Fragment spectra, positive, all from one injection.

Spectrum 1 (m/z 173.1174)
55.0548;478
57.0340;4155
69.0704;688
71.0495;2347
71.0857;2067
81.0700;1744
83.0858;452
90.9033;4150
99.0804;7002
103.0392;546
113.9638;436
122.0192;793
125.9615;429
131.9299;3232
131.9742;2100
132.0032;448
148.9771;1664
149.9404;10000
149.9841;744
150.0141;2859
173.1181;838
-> Best ion formula, uncertain: C9H17O3+. Some main peaks are unassigned, so the spectrum may be mixed. It comes off at 245 s.

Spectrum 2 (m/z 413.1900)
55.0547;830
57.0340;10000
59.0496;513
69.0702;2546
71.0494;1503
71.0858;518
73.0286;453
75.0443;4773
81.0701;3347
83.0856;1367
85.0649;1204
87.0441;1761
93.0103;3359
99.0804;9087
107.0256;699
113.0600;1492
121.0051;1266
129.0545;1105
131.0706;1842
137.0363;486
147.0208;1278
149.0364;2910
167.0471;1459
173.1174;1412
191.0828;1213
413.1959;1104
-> By mass alone: 173.1174 C9H17O3+, 131.0706 C6H11O3+, 129.0545 C6H9O3+, 113.0600 C6H9O2+, 99.0804 C6H11O+, 87.0441 C4H7O2+, 85.0649 C5H9O+, 83.0856 C6H11+, 81.0701 C6H9+, 75.0443 C3H7O2+, 71.0858 C5H11+, 71.0494 C4H7O+, 69.0702 C5H9+, 59.0496 C3H7O+, 57.0340 C3H5O+, 55.0547 C4H7+. It comes off at 246 s.

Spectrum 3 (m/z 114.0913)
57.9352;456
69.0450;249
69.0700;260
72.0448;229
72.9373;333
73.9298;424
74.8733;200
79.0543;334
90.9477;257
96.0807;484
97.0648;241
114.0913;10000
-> C6H12NO+; most likely C6H11NO as [M+H]+. No structure assigned. It comes off at 561 s.

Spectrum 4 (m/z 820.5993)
58.9588;476
77.0037;632
87.0442;977 "C4H7O2+"
89.0598;10000 "C4H9O2+"
91.9123;504
100.9613;493
133.0854;4204 "C6H13O3+"
177.1117;1053 "C8H17O4+"
415.8846;500
437.1417;507
438.3123;596
505.4844;547
557.7289;583
-> Best ion formula, uncertain: C40H86NO15+. Confidence 0.65. It comes off at 411 s.
Possible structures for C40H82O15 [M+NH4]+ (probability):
CCCCCCCCCCCCOCCOCCOCCOCCOCCOCCOCCOCCOCCOCCOCCOCCOCCOCCO, p=0.36
something else, p=0.64

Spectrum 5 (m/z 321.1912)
55.0547;1254 "C4H7+"
57.0340;9624 "C3H5O+"
59.0495;1360 "C3H7O+"
69.0702;2893 "C5H9+"
71.0494;1335 "C4H7O+"
71.0858;1444 "C5H11+"
73.0286;474 "C3H5O2+"
75.0443;10000 "C3H7O2+"
81.0701;4331 "C6H9+"
83.0491;441 "C5H7O+"
83.0856;1600 "C6H11+"
85.0648;1465 "C5H9O+"
87.0441;3596 "C4H7O2+"
93.0547;480 "C3H9O3+"
97.0648;519 "C6H9O+"
99.0804;8921 "C6H11O+"
101.0598;594 "C5H9O2+"
103.0388;584 "C4H7O3+"
119.0702;1277 "C5H11O3+"
129.0548;1652 "C6H9O3+"
131.0704;2678 "C6H11O3+"
149.0808;2496 "C6H13O4+"
155.1065;1097 "C9H15O2+"
173.1163;473 "C9H17O3+"
321.1920;2634 "C15H29O7+ (precursor)"
-> C15H29O7+; most likely C15H28O7 as [M+H]+. No structure assigned. Confidence 0.76. It comes off at 192 s.

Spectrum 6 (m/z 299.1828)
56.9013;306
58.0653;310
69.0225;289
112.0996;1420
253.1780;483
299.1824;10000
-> Mass differences fit CH2O2 to 253.1780. By mass alone: 58.0653 C3H8N+. It comes off at 342 s.

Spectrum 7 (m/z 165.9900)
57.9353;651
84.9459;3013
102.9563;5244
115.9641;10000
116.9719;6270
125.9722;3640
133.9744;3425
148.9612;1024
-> Likely inorganic or metal-containing ion. Confidence 0.80. It comes off at 583 s.

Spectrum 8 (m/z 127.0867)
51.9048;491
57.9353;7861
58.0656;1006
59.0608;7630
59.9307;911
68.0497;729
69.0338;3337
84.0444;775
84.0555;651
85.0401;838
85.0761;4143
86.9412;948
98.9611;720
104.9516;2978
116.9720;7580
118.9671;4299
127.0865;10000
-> C6H11N2O+; most likely C6H10N2O as [M+H]+. No structure assigned. It comes off at 542 s.

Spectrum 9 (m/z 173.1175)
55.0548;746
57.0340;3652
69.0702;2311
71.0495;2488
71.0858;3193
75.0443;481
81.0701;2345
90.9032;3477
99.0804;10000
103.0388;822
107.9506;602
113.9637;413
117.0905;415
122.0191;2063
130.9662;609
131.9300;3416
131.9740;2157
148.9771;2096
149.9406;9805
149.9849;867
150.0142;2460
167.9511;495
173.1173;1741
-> Best ion formula, uncertain: C9H17O3+. It comes off at 193 s.

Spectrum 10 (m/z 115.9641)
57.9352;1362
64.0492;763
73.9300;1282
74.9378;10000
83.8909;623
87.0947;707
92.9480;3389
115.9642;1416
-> Likely inorganic or metal-containing ion. Confidence 0.80. It comes off at 576 s.

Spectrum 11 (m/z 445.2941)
57.0703;541 "C4H9+"
69.0337;605 "C4H5O+"
69.0701;552 "C5H9+"
71.0857;418 "C5H11+"
79.0545;457 "C6H7+"
81.0702;1353 "C6H9+"
83.0494;402 "C5H7O+"
83.0855;414 "C6H11+"
95.0854;1328 "C7H11+"
97.1007;463 "C7H13+"
111.0444;443 "C6H7O2+"
121.1009;1353 "C9H13+"
123.1169;570 "C9H15+"
128.9464;402
129.0544;611 "C6H9O3+"
147.1172;476 "C11H15+"
151.1126;427 "C10H15O+"
157.1012;1958 "C12H13+"
159.1168;681 "C12H15+"
171.1162;573 "C13H15+"
183.1171;450 "C14H15+"
253.1949;5117 "C19H25+"
271.2053;10000 "C19H27O+"
272.2076;783
-> C27H41O5+; most likely C27H40O5 as [M+H]+. No structure assigned. This scan alone may not settle the call. Confidence 0.74. It comes off at 388 s.

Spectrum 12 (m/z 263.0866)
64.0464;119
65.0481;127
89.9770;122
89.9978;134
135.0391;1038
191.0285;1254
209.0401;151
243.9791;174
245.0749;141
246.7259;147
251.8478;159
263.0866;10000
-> Mass differences fit H2O to 245.0749. Formula candidates: C11H20O3PS+ (52% of fragment height). It comes off at 162 s.

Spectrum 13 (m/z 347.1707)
55.0548;2595 "C4H7+"
64.9295;640
99.0920;765
101.0598;4719 "C5H9O2+"
103.0126;634
106.1285;705
111.0440;7627 "C6H7O2+"
112.0998;1418
113.1033;905
129.0545;6392 "C6H9O3+"
147.0655;6797 "C6H11O4+"
147.8360;690
183.1023;1104 "C10H15O3+"
201.1116;10000 "C10H17O4+"
303.0240;732
-> C16H27O8+; most likely C16H26O8 as [M+H]+. No structure assigned. Confidence 0.90. It comes off at 235 s.
Possible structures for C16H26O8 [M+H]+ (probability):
6-[4-(5-carboxypentanoyloxy)butoxy]-6-oxohexanoic acid, O=C(O)CCCCC(=O)OCCCCOC(=O)CCCCC(=O)O, p=0.46
6-[3-(5-carboxypentanoyloxy)butoxy]-6-oxohexanoic acid, CC(CCOC(=O)CCCCC(=O)O)OC(=O)CCCCC(=O)O, p=0.15
CC(COC(=O)CCCCC(=O)O)COC(=O)CCCCC(=O)O, p=0.05
something else, p=0.34

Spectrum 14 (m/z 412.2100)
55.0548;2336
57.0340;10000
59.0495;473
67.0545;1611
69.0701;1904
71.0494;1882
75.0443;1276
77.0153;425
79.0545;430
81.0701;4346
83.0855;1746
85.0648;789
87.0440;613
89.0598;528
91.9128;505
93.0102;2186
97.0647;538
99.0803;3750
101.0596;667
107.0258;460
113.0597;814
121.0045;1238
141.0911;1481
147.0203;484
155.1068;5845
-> By mass alone: 155.1068 C9H15O2+, 141.0911 C8H13O2+, 113.0597 C6H9O2+, 101.0596 C5H9O2+, 99.0803 C6H11O+, 97.0647 C6H9O+, 89.0598 C4H9O2+, 87.0440 C4H7O2+, 85.0648 C5H9O+, 83.0855 C6H11+, 81.0701 C6H9+, 75.0443 C3H7O2+, 71.0494 C4H7O+, 69.0701 C5H9+, 67.0545 C5H7+, 57.0340 C3H5O+, 55.0548 C4H7+. Formula candidates: C17H35NO8P+ (97% of fragment height). It comes off at 310 s.

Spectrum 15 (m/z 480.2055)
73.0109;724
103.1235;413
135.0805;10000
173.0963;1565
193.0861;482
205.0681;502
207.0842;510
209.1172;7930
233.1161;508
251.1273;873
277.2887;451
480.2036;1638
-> By mass alone: 135.0805 C9H11O+. Formula candidates: C24H34NO7S+ (81% of fragment height). It comes off at 220 s.

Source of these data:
Sample origin: Homo sapiens
Mass spectrometer: Q Exactive
Time: Visit2
Material: blood plasma
Sampling clock time: 17:20
Method: C18 positive mode Q Exactive
Extract: methanol-water (4:1)
Clinical group: sleep deprivation
Dataset: ONR Primary - Human-Plasma
